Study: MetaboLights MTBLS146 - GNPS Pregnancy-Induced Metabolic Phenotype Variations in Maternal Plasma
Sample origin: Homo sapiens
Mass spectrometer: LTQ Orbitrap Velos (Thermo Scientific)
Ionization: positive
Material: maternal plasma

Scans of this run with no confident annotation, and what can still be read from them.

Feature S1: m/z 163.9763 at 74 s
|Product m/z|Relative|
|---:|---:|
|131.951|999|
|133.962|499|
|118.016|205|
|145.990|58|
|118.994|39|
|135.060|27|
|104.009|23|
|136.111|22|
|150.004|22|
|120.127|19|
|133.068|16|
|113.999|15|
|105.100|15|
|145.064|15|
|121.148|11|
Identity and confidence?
Likely inorganic or metal-containing ion. This scan alone may not settle the call.

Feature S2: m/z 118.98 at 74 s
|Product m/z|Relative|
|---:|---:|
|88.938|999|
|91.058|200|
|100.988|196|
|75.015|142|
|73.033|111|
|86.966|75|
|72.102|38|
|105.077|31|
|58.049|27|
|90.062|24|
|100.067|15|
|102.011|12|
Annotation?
Likely inorganic or metal-containing ion.

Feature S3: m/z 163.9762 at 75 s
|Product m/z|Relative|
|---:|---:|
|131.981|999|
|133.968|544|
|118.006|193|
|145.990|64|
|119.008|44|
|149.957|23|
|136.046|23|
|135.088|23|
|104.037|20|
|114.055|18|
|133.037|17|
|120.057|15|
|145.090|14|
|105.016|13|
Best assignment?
Likely inorganic or metal-containing ion. This scan alone may not settle the call.

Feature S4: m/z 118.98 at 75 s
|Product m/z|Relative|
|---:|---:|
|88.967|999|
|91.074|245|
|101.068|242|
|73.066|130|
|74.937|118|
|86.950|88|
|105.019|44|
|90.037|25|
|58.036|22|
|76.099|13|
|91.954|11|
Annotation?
Likely inorganic or metal-containing ion. This scan alone may not settle the call.

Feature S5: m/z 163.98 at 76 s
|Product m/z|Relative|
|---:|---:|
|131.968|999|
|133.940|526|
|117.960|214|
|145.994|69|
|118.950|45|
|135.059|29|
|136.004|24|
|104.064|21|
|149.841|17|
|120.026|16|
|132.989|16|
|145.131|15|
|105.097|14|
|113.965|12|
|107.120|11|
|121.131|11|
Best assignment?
Likely inorganic or metal-containing ion. This scan alone may not settle the call.

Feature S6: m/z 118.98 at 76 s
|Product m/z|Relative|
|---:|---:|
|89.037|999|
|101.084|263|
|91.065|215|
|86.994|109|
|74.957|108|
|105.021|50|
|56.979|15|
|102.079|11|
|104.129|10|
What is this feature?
Likely inorganic or metal-containing ion. This scan alone may not settle the call.

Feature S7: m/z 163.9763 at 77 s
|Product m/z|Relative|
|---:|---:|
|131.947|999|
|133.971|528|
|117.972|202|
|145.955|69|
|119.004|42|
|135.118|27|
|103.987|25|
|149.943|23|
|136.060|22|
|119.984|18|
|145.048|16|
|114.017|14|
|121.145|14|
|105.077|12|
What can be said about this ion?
Likely inorganic or metal-containing ion. This scan alone may not settle the call.

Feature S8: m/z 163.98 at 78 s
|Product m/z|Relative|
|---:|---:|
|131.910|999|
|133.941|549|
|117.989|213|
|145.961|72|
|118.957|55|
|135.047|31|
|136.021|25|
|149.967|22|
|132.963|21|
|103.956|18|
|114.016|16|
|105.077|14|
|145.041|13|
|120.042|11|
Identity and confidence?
Likely inorganic or metal-containing ion. This scan alone may not settle the call.

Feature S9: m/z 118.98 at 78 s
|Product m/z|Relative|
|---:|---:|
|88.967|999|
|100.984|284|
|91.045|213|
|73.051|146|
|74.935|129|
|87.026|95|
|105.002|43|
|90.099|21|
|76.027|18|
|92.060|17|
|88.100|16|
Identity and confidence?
Likely inorganic or metal-containing ion. This scan alone may not settle the call.

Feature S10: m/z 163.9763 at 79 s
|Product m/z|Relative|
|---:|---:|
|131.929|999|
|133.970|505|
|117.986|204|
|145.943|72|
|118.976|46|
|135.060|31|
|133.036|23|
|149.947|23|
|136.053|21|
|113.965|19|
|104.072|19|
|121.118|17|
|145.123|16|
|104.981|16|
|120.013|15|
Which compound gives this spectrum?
Likely inorganic or metal-containing ion. This scan alone may not settle the call.

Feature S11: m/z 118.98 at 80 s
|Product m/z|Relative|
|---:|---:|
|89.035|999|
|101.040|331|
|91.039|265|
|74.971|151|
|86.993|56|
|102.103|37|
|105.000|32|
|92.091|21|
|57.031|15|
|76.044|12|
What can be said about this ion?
Likely inorganic or metal-containing ion. This scan alone may not settle the call.

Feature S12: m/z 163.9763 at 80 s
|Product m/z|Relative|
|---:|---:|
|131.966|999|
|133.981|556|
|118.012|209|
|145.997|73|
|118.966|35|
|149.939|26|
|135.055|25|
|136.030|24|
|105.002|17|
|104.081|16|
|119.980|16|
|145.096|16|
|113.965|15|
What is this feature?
Likely inorganic or metal-containing ion. This scan alone may not settle the call.

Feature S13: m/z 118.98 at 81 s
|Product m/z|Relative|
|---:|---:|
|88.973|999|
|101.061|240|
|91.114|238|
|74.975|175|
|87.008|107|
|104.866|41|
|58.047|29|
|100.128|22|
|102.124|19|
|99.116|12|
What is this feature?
Likely inorganic or metal-containing ion. This scan alone may not settle the call.

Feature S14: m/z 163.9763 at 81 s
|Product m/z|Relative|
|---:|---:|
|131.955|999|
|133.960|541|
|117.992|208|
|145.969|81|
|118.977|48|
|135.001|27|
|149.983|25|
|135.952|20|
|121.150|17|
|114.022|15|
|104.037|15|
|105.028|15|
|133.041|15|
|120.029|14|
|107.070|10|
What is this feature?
Likely inorganic or metal-containing ion. This scan alone may not settle the call.

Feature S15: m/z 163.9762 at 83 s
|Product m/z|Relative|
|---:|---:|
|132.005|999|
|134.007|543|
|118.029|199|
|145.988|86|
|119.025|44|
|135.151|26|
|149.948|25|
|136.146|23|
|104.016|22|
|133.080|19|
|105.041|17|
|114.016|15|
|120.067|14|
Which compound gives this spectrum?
Likely inorganic or metal-containing ion. This scan alone may not settle the call.

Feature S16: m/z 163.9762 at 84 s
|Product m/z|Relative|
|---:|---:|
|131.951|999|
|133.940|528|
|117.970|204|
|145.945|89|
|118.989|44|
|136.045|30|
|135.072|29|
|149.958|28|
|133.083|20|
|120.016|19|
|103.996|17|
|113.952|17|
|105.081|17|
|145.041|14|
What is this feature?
Likely inorganic or metal-containing ion. This scan alone may not settle the call.
